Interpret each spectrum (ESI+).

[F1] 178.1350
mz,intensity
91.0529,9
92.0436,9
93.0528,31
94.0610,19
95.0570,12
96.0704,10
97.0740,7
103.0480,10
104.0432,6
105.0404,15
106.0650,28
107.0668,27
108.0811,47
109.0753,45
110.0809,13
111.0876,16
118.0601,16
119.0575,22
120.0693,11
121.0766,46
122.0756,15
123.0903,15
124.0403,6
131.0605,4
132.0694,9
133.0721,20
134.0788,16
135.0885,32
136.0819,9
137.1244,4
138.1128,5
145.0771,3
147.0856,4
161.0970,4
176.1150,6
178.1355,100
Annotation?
Low-mass fragments fit 108.0811 C7H10N+. Formula: undetermined. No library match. RT 122 s.

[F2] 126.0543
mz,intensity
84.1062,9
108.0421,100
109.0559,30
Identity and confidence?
Likely formula C6H7NO2 ([M+H]+, ion C6H8NO2+). RT 120 s.
Peak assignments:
  108.0421 C6H6NO+ (loss of H2O)

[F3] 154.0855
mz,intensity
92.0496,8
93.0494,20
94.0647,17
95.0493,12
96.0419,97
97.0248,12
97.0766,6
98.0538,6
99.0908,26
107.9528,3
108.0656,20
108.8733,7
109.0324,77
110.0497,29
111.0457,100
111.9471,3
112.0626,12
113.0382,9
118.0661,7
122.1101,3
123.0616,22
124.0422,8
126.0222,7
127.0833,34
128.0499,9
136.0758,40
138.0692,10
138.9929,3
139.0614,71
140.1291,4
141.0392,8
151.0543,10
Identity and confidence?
Ion formula probably C8H12NO2+. Some main peaks are unassigned, so the spectrum may be mixed. RT 123 s.

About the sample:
Organism: Streptomyces fradiae
Acquired on: micrOTOF-Q II
Preparation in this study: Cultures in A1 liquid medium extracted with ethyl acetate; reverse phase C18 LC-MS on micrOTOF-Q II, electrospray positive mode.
Material: bacterial culture extract
Medium: A1 liquid medium
Insecticidal activity class: A
Method: C18 reverse phase, ESI positive, micrOTOF-Q II
Extract: ethyl acetate
Dataset: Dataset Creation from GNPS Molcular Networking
Tags: Marine, Bacteria
